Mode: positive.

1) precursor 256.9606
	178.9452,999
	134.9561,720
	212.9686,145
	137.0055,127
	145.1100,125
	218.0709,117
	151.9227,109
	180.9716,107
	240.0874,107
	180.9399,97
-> Likely inorganic or metal-containing ion. A better scan would help confirm this. Confidence 0.78. RT = 93 s

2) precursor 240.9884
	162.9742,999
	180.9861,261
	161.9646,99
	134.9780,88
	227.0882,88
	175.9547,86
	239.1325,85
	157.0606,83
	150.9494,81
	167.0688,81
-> Likely inorganic or metal-containing ion. Confidence 0.80. RT = 94 s

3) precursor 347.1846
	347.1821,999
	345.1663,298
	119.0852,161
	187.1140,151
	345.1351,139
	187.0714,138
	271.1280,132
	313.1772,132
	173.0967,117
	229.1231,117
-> Tentative composition C20H27O5+. RT = 181 s

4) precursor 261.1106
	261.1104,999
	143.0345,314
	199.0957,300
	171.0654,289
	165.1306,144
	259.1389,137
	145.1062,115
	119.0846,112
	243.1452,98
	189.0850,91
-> Tentative composition C13H18NaO4+. This ion alone may not settle the call. RT = 187 s

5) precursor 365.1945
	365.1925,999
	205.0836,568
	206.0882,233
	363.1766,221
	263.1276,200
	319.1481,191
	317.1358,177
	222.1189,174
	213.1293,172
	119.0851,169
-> Tentative composition C18H30NaO6+. A better scan would help confirm this. Confidence 0.72. RT = 190 s.
Assigned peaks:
- 119.0851 C9H11+
- 205.0836 C10H14NaO3+
- 213.1293 C15H17O+
- 319.1481 C16H24NaO5+ (loss of C2H6O)
- 365.1925 C18H30NaO6+ (precursor)

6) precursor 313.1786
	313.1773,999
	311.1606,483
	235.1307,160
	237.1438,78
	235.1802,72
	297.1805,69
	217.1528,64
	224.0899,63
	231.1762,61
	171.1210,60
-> Tentative composition C18H26NaO3+. This ion alone may not settle the call. RT = 195 s

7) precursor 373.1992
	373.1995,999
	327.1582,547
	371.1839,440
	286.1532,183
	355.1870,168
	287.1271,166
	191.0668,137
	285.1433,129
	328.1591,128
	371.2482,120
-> Tentative composition C20H30NaO5+. A better scan would help confirm this. Confidence 0.79. RT = 207 s.
Assigned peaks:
- 191.0668 C9H12NaO3+
- 285.1433 C16H22NaO3+ (loss of C4H8O2)
- 327.1582 C18H24NaO4+ (loss of C2H6O)
- 355.1870 C20H28NaO4+ (loss of H2O)
- 373.1995 C20H30NaO5+ (precursor)

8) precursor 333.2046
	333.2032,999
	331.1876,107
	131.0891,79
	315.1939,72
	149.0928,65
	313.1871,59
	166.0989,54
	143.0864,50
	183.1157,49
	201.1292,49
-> Tentative composition C20H29O4+. RT = 214 s

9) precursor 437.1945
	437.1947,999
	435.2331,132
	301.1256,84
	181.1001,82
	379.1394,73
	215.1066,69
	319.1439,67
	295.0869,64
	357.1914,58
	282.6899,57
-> Tentative composition C24H30NaO6+. This ion alone may not settle the call. Confidence 0.73. RT = 226 s.
Assigned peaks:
- 301.1256 C21H17O2+
- 437.1947 C24H30NaO6+ (precursor)

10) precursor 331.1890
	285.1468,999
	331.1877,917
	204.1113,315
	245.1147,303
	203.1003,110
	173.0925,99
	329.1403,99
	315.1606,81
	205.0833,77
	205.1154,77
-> Tentative composition C18H28NaO4+. A better scan would help confirm this. Confidence 0.81. RT = 262 s.
Assigned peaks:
- 173.0925 C10H14NaO+
- 205.0833 C10H14NaO3+
- 285.1468 C16H22NaO3+ (loss of C2H6O)
- 331.1877 C18H28NaO4+ (precursor)

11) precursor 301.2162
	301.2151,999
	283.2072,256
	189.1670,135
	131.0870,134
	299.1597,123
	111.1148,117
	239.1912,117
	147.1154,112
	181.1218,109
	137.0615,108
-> Composition C20H29O2+; not identified further. RT = 271 s

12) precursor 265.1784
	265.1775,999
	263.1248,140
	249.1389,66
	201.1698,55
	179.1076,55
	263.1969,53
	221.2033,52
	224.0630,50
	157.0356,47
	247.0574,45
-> Composition C14H26NaO3+; not identified further. This ion alone may not settle the call. RT = 274 s

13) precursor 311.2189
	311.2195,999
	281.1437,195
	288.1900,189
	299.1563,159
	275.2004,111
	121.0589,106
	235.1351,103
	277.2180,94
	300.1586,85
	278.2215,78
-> Tentative composition C18H31O4+. A better scan would help confirm this. RT = 280 s

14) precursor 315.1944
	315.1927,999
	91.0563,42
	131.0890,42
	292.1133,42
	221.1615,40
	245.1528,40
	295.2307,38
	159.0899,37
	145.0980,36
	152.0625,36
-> Tentative composition C18H28NaO3+. This ion alone may not settle the call. RT = 292 s

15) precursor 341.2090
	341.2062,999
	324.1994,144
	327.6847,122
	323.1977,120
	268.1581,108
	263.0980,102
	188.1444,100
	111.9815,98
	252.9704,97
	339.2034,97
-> Tentative composition C20H30NaO3+. This ion alone may not settle the call. RT = 293 s

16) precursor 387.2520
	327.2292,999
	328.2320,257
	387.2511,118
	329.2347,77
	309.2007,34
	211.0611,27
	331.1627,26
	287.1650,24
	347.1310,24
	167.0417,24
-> Tentative composition C24H35O4+. Confidence 0.66. RT = 295 s.
Assigned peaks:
- 327.2292 C22H31O2+ (loss of C2H4O2)
- 387.2511 C24H35O4+ (precursor)
Candidates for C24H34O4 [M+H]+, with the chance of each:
- Medroxyprogesterone acetate, CC(=O)OC1(C(C)=O)CCC2C3CC(C)C4=CC(=O)CCC4(C)C3CCC21C, p=0.24
- none of these, p=0.76

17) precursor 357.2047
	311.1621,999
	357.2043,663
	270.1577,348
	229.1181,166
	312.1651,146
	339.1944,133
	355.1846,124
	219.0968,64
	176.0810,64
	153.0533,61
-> Tentative composition C20H30NaO4+. A better scan would help confirm this. Confidence 0.67. RT = 304 s.
Assigned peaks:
- 219.0968 C11H16NaO3+
- 229.1181 C13H18NaO2+
- 311.1621 C18H24NaO3+ (loss of C2H6O)
- 339.1944 C20H28NaO3+ (loss of H2O)
- 357.2043 C20H30NaO4+ (precursor)

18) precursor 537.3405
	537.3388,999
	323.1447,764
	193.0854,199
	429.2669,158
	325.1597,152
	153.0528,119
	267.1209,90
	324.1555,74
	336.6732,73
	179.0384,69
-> Tentative composition C28H50NaO8+. A better scan would help confirm this. Confidence 0.67. RT = 336 s.
Assigned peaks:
- 323.1447 C15H24NaO6+
- 325.1597 C15H26NaO6+
- 537.3388 C28H50NaO8+ (precursor)
Candidates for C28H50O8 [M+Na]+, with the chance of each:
- CC(C)(C)CC(C)(C)c1ccc(OCCOCCOCCOCCOCCOCCOCCO)cc1, p=0.24
- none of these, p=0.76

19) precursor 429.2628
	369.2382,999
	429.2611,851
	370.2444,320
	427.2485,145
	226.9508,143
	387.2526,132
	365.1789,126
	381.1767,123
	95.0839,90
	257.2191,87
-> Tentative composition C24H38NaO5+. Confidence 0.78. RT = 351 s.
Assigned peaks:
- 369.2382 C22H34NaO3+ (loss of C2H4O2)
- 429.2611 C24H38NaO5+ (precursor)

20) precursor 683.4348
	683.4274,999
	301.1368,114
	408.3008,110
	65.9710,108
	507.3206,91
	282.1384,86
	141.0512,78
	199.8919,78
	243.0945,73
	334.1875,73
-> Tentative composition C35H64NaO11+. This ion alone may not settle the call. RT = 374 s

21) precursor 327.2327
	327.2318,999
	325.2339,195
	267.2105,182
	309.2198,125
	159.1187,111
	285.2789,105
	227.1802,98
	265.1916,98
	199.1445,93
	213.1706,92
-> Tentative composition C22H31O2+. A better scan would help confirm this. Confidence 0.87. RT = 378 s.
Assigned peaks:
- 227.1802 C17H23+
- 267.2105 C20H27+ (loss of C2H4O2)
- 309.2198 C22H29O+ (loss of H2O)
- 327.2318 C22H31O2+ (precursor)

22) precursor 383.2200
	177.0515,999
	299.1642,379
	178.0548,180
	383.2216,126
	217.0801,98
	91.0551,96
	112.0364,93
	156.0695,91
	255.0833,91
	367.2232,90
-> Ion C22H32NaO4+, likely [M+Na]+ of C22H32O4; structure open. A better scan would help confirm this. Confidence 0.75. RT = 378 s.
Assigned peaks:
- 91.0551 C7H7+
- 177.0515 C8H10NaO3+
- 383.2216 C22H32NaO4+ (precursor)

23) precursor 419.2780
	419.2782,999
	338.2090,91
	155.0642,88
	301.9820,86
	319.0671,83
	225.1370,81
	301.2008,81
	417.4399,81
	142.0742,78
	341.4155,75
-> Composition C23H40NaO5+; not identified further. This ion alone may not settle the call. RT = 387 s

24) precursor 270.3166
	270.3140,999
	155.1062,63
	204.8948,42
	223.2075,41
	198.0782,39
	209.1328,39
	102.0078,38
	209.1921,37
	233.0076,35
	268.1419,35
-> Tentative composition C18H40N+. A better scan would help confirm this. RT = 394 s

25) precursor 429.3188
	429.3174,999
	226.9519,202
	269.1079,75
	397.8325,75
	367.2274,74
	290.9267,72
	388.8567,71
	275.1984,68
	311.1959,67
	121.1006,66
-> Tentative composition C22H46NaO6+. This ion alone may not settle the call. RT = 406 s

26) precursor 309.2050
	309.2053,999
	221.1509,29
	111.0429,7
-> Ion C16H30NaO4+, likely [M+Na]+ of C16H30O4; structure open. Confidence 0.89. RT = 410 s.
Candidates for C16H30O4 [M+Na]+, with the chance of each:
- 2,2,4-Trimethyl-1,3-pentadienol diisobutyrate, CC(C)C(=O)OCC(C)(C)C(OC(=O)C(C)C)C(C)C, p=0.14
- 2,4,4-trimethylpentane-1,3-diyl bis(2-methylpropanoate), CC(C)C(=O)OCC(C)C(OC(=O)C(C)C)C(C)(C)C, p=0.07
- [(2R)-5-butanoyloxy-2,4,4-trimethylpentyl] butanoate, CCCC(=O)OCC(C)CC(C)(C)COC(=O)CCC, p=0.03
- none of these, p=0.76

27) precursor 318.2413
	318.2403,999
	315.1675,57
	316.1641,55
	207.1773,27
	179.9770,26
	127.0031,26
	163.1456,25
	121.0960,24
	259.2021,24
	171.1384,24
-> Tentative composition C18H33NNaO2+. This ion alone may not settle the call. RT = 415 s

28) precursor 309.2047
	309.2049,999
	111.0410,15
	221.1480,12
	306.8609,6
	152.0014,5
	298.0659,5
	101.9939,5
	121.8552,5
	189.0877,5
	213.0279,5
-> Composition C16H30NaO4+; not identified further. A better scan would help confirm this. RT = 418 s

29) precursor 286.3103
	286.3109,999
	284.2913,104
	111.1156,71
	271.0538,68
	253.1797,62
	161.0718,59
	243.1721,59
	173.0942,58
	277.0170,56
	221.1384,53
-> Tentative composition C18H40NO+. A better scan would help confirm this. RT = 445 s

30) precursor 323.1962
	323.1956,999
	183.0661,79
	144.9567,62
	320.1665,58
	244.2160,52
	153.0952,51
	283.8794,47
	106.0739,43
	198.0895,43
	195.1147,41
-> Tentative composition C20H28NaO2+. This ion alone may not settle the call. RT = 450 s

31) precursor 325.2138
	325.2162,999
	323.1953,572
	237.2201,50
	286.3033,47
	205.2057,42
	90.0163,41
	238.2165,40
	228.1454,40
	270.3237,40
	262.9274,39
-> Composition C20H30NaO2+; not identified further. This ion alone may not settle the call. RT = 457 s

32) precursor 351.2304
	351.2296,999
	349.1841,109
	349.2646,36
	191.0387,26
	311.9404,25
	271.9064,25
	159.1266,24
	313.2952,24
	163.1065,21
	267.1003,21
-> Composition C22H32NaO2+; not identified further. This ion alone may not settle the call. RT = 477 s

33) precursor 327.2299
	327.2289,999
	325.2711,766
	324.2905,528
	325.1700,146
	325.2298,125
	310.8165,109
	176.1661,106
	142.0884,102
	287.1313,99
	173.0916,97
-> Composition C20H32NaO2+; not identified further. This ion alone may not settle the call. Some main peaks are unassigned, so the spectrum may be mixed. RT = 495 s

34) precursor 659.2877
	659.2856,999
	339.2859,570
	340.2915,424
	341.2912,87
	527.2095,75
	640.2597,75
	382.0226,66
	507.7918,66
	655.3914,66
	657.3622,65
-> Tentative composition C33H50NaO8P2+. This ion alone may not settle the call. Confidence 0.62. RT = 511 s.
Assigned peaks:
- 527.2095 C27H38NaO5P2+
- 659.2856 C33H50NaO8P2+ (precursor)

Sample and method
Sample origin: Cyanobacteria
Acquired on: maXis
Preparation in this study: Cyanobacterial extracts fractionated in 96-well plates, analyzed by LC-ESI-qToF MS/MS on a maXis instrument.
Method: LC-ESI-qToF MS/MS, maXis
Data set: Cyanobacteria
